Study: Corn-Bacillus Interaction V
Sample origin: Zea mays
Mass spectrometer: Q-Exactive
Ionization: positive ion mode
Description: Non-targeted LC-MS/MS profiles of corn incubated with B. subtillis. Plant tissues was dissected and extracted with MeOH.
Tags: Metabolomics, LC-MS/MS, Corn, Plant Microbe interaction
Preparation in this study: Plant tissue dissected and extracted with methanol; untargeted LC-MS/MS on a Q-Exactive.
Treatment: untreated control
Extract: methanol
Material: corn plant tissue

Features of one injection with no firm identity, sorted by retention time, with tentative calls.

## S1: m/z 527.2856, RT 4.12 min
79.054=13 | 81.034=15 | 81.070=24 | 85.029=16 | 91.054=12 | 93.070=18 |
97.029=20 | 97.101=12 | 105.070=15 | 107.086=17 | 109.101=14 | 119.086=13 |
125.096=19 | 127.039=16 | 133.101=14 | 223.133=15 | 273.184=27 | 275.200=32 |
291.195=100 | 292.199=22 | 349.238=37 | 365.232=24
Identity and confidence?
Tentative composition C27H43O10+. Another ion of the same compound would help confirm this.
Peak assignments: m/z 79.054 C6H7+; m/z 81.034 C5H5O+; m/z 81.070 C6H9+; m/z 85.029 C4H5O2+; m/z 91.054 C7H7+; m/z 93.070 C7H9+; m/z 97.029 C5H5O2+; m/z 97.101 C7H13+; m/z 105.070 C8H9+; m/z 107.086 C8H11+; m/z 109.101 C8H13+; m/z 119.086 C9H11+; m/z 125.096 C8H13O+; m/z 127.039 C6H7O3+; m/z 133.101 C10H13+; m/z 223.133 C13H19O3+; m/z 273.184 C18H25O2+; m/z 275.200 C18H27O2+; m/z 291.195 C18H27O3+; m/z 349.238 C21H33O4+ loss of C6H10O6; m/z 365.232 C21H33O5+ loss of C6H10O5

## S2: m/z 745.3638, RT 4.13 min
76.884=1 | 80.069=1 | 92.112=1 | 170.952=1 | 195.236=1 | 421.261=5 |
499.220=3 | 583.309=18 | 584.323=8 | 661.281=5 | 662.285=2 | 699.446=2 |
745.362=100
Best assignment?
Ion C34H58NaO16+, likely [M+Na]+ of C34H58O16; structure open. Another ion of the same compound would help confirm this.
Peak assignments: m/z 499.220 C24H35O11+; m/z 583.309 C28H48NaO11+ loss of C6H10O5; m/z 745.362 C34H58NaO16+ precursor

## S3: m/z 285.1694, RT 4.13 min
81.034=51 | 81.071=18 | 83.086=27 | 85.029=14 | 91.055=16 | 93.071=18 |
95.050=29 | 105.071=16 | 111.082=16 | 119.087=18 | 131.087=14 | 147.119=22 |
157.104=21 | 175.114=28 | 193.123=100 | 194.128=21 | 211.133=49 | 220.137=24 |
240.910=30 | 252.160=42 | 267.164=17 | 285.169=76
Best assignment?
Fragments with one fitting formula: 83.086 C6H11+, 81.034 C5H5O+. Formula: undetermined. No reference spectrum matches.

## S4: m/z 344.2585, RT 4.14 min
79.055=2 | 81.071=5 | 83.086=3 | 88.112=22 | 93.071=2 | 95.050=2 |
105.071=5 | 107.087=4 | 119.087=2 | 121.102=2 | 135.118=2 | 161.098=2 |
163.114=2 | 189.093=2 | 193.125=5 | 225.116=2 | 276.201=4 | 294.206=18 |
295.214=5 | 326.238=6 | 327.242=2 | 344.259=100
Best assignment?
Tentative composition C22H34NO2+. This scan alone may not settle the call.

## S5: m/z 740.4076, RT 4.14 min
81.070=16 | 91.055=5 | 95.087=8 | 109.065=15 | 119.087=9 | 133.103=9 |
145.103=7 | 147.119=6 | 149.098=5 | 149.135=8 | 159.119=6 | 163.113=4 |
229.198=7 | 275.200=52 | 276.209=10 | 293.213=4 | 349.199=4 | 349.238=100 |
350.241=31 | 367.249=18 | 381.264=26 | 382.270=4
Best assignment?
Ion C34H62NO16+, likely [M+NH4]+ of C34H58O16; structure open.
Peak assignments: m/z 81.070 C6H9+; m/z 91.055 C7H7+; m/z 95.087 C7H11+; m/z 109.065 C7H9O+; m/z 275.200 C18H27O2+; m/z 349.238 C21H33O4+; m/z 367.249 C21H35O5+; m/z 381.264 C22H37O5+

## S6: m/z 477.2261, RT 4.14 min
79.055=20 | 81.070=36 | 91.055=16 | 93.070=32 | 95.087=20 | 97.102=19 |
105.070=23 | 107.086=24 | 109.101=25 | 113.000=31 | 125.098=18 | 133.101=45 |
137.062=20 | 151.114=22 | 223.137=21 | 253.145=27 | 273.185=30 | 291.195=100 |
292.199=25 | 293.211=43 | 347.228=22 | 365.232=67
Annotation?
Fragments with one fitting formula: 133.101 C10H13+, 109.101 C8H13+, 107.086 C8H11+, 105.070 C8H9+, 93.070 C7H9+, 81.070 C6H9+. Formula: undetermined. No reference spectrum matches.

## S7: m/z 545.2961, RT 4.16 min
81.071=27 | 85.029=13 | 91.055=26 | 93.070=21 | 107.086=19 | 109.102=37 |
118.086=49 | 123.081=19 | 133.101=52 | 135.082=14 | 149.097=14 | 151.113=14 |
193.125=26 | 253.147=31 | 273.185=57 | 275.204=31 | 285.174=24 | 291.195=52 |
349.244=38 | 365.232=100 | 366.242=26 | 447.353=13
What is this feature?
Tentative composition C27H45O11+. Another ion of the same compound would help confirm this.
Peak assignments: m/z 81.071 C6H9+; m/z 85.029 C4H5O2+; m/z 91.055 C7H7+; m/z 93.070 C7H9+; m/z 107.086 C8H11+; m/z 123.081 C8H11O+; m/z 133.101 C10H13+; m/z 273.185 C18H25O2+; m/z 291.195 C18H27O3+; m/z 365.232 C21H33O5+ loss of C6H12O6; m/z 366.242 C21H34O5+•

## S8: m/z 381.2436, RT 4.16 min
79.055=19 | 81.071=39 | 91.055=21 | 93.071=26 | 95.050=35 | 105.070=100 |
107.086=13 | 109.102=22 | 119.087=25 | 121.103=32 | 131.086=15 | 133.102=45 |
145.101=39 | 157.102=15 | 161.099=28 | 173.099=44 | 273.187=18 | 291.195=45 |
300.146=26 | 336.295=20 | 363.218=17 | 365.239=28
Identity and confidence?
Fragments with one fitting formula: 157.102 C12H13+, 145.101 C11H13+, 133.102 C10H13+, 131.086 C10H11+, 107.086 C8H11+, 105.070 C8H9+, 79.055 C6H7+. Formula: undetermined. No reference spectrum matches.
